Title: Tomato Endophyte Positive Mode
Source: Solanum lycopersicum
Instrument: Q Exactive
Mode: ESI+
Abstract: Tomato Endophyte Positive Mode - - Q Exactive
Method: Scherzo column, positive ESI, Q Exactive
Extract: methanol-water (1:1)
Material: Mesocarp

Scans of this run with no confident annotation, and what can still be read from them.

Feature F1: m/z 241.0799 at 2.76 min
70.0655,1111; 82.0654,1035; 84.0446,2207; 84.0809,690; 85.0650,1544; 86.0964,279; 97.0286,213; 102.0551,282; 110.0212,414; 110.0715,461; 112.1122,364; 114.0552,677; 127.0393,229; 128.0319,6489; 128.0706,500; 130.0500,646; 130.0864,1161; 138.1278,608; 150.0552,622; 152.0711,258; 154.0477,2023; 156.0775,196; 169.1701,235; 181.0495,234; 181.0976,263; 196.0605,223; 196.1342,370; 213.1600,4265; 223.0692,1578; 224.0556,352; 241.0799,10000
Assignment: Neutral losses: H2O to 223.0692. Ion C8H14N2NaO5+, likely [M+Na]+ of C8H14N2O5; structure open.

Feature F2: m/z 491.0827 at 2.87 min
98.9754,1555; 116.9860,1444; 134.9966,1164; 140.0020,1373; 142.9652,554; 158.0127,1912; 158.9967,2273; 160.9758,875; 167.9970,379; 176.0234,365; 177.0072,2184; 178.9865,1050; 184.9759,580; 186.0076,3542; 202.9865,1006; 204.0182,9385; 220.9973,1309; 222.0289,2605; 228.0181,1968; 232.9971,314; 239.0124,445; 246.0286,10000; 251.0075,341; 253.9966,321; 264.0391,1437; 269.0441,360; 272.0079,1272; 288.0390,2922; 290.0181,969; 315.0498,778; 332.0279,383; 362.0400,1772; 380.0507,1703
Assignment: Reads as metal adduct ion.

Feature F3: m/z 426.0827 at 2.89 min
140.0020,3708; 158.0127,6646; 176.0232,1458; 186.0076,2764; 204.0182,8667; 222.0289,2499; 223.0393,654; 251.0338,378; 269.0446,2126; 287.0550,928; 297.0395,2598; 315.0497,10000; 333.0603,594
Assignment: Reads as metal adduct ion.

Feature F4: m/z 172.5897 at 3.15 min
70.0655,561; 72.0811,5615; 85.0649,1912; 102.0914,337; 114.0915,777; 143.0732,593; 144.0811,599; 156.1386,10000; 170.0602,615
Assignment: No annotation.

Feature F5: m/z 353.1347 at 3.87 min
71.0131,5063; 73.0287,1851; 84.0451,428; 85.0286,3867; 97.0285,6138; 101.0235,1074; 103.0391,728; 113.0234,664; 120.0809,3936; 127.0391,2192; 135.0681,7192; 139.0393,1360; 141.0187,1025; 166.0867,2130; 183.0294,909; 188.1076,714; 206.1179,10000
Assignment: Best ion formula, uncertain: C16H21N2O7+.

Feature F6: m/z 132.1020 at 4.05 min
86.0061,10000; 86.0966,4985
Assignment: Neutral losses: CH2O2 to 86.0966. Ion C6H14NO2+, likely [M+H]+ of C6H13NO2; structure open. Much of the strong signal is not assigned to this ion.

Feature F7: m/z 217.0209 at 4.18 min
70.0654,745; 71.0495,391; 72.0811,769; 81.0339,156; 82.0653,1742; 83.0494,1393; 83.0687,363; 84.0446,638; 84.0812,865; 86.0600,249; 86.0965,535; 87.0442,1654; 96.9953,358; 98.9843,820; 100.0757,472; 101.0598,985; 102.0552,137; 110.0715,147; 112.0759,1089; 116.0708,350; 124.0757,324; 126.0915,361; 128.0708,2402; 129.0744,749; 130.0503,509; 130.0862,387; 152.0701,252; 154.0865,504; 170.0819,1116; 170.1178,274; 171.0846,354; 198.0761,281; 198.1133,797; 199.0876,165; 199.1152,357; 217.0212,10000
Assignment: By mass alone: 81.0339 C5H5O+.

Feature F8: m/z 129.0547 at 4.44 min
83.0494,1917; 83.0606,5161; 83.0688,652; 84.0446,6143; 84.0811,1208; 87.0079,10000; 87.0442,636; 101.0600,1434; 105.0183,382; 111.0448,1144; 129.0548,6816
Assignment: Neutral losses: H2O to 111.0448, CO to 101.0600, C3H6 to 87.0079, CH2O2 to 83.0494. By mass alone: 111.0448 C6H7O2+, 101.0600 C5H9O2+, 87.0442 C4H7O2+, 87.0079 C3H3O3+, 84.0446 C4H6NO+, 83.0606 C4H7N2+, 83.0494 C5H7O+.

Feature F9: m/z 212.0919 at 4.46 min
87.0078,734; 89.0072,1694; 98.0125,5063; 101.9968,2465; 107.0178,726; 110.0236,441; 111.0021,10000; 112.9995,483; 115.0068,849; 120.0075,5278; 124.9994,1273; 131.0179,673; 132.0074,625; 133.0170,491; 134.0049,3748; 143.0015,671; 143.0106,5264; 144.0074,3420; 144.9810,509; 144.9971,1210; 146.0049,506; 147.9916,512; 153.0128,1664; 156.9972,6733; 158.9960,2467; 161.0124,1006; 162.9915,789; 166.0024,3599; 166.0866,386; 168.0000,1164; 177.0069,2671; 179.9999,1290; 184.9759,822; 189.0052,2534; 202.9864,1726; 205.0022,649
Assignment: Ion formula C10H14NO4+; adduct and structure open. A better scan would help confirm this. Much of the strong signal is not assigned to this ion.

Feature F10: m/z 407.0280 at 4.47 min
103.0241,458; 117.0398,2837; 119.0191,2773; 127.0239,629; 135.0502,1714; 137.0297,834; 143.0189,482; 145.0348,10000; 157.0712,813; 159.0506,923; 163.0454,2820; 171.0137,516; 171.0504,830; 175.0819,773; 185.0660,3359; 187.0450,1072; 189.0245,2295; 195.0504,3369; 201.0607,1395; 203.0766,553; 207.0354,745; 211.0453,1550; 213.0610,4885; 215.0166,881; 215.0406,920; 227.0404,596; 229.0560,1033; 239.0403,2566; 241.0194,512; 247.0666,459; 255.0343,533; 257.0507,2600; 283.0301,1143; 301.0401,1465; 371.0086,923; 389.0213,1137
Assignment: No annotation.

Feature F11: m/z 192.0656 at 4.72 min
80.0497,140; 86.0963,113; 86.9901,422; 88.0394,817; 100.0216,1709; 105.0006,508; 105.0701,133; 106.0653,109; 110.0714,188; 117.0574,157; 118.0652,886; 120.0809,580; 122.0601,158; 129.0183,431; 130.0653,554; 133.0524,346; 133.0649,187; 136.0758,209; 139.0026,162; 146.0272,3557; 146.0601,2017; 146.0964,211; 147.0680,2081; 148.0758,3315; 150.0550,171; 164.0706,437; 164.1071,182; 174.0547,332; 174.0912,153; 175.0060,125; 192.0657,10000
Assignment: Neutral losses: CO to 164.0706, CO2 to 148.0758, CH2O2 to 146.0601, C2H2O3 to 118.0652. Ion formula C10H10NO3+; adduct and structure open.

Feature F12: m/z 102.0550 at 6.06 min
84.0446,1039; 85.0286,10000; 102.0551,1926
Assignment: Neutral losses: NH3 to 85.0286, H2O to 84.0446. Ion C4H8NO2+, likely [M+H]+ of C4H7NO2; structure open.
Chance of each structure for C4H7NO2 [M+H]+: Acetoacetamide, CC(=O)CC(N)=O: 0.08; 4-aminobut-2-enoic acid, NCC=CC(=O)O: 0.06; 5-aminooxolan-2-one, NC1CCC(=O)O1: 0.04; O=C1CCC(O)N1: 0.04; 4-oxobutanamide, NC(=O)CCC=O: 0.03; not listed: 0.75

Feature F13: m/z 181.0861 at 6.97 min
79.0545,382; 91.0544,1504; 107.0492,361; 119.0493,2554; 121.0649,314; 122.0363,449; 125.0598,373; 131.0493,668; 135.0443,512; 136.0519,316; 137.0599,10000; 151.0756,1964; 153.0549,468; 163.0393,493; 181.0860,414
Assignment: Neutral losses: CH2O to 151.0756. Ion formula C10H13O3+; adduct and structure open. A better scan would help confirm this.

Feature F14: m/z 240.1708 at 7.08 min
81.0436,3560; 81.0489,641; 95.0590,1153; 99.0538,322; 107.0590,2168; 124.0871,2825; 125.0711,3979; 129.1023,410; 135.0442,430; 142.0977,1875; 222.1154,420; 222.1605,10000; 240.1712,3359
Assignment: Neutral losses: H2O to 222.1605. Best ion formula, uncertain: C12H22N3O2+. This spectrum alone may not be enough to confirm it.
Chance of each structure for C12H21N3O2 [M+H]+: CCCCCC(=O)NC(CO)Cc1cnc[nH]1: 0.51; not listed: 0.49

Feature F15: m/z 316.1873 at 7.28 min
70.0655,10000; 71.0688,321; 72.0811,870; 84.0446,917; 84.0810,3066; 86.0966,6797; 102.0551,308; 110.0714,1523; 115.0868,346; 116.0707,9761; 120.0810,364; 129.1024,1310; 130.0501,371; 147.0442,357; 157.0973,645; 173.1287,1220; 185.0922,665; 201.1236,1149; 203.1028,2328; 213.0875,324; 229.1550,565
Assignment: Fragment formulas: 116.0707 C5H10NO2+, 86.0966 C5H12N+, 70.0655 C4H8N+. Tentatively Ser-Leu-Pro, CC(C)CC(NC(=O)C(N)CO)C(=O)N1CCCC1C(=O)O or a related isomer (C14H25N3O5, [M+H]+).
Chance of each structure for C14H25N3O5 [M+H]+: Ser-Leu-Pro, CC(C)CC(NC(=O)C(N)CO)C(=O)N1CCCC1C(=O)O: 0.08; Ser-Ile-Pro, CCC(C)C(NC(=O)C(N)CO)C(=O)N1CCCC1C(=O)O: 0.04; not listed: 0.88

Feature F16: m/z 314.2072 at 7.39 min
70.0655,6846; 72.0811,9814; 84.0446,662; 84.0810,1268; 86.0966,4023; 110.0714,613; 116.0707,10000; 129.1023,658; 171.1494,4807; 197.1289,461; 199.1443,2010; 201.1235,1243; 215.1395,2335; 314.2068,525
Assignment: Tentatively Val-Val-Pro, CC(C)C(N)C(=O)NC(C(=O)N1CCCC1C(=O)O)C(C)C or a related isomer (C15H27N3O4, [M+H]+). Class: Carboxylic acids and derivatives.
Chance of each structure for C15H27N3O4 [M+H]+: Val-Val-Pro, CC(C)C(N)C(=O)NC(C(=O)N1CCCC1C(=O)O)C(C)C: 0.60; not listed: 0.40
